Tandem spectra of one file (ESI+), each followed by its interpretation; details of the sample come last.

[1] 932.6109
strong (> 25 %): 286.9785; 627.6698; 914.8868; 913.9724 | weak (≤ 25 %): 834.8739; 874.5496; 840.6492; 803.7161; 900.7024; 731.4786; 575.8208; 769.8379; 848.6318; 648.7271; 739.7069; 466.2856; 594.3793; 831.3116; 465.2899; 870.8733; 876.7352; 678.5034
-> Ion formula probably C49H89NO13P+. The selected precursor is its M+2 isotope peak. It comes off at 2840 s.

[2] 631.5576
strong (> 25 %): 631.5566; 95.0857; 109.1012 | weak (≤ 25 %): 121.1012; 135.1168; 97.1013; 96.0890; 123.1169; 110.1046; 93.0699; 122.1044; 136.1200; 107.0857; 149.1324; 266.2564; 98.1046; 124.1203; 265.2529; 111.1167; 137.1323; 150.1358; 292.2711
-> Ion formula probably C41H73O4+. It comes off at 2852 s.

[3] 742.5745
strong (> 25 %): 183.9650 [C2H3NO7P+] | weak (≤ 25 %): 683.6144; 644.6748; 559.7066; 185.0515; 458.3568; 502.4548; 501.2666; 684.4840; 186.1488; 687.4542; 706.5353; 672.6951; 544.9487; 724.8671; 725.7423
-> Tentatively the lipid PC 34:1 (C42H82NO8P, [M+H-H2O]+). It comes off at 3041 s.

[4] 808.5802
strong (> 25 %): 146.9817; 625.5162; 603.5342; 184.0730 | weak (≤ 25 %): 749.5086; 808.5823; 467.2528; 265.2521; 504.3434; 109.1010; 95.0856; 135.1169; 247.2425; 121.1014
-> Mass differences fit C3H9N to 749.5086. Formula: undetermined. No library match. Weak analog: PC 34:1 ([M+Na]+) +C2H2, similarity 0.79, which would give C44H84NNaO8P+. It comes off at 3258 s.

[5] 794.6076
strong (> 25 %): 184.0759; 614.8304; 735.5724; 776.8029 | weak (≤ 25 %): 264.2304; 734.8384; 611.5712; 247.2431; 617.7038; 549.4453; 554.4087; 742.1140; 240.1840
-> Probably PC O-38:5, C46H84NO7P, as [M+H]+. It comes off at 3355 s.

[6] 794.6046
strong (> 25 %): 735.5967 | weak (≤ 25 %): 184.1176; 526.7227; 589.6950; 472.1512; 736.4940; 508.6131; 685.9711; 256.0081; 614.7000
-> Ion formula probably C46H85NO7P+. This scan alone may not settle the call. It comes off at 3416 s.

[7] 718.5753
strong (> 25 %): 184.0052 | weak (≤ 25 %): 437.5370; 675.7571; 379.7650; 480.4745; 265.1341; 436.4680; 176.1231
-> The ion is C40H81NO7P+. This scan alone may not settle the call. It comes off at 3439 s.

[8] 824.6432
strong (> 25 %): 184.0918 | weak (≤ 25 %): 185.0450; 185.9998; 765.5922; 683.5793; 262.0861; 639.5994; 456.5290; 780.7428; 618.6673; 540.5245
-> Ion formula probably C48H89NO7P+. The selected precursor is its M+2 isotope peak. It comes off at 3445 s.

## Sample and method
Species: Homo sapiens
Mass spectrometer: LTQ Orbitrap Velos
Treatment: mock infection
Material: cultured lung cells, lipid extract
Strain: Calu-3
Extract: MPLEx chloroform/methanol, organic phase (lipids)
Time: 24 h
Method: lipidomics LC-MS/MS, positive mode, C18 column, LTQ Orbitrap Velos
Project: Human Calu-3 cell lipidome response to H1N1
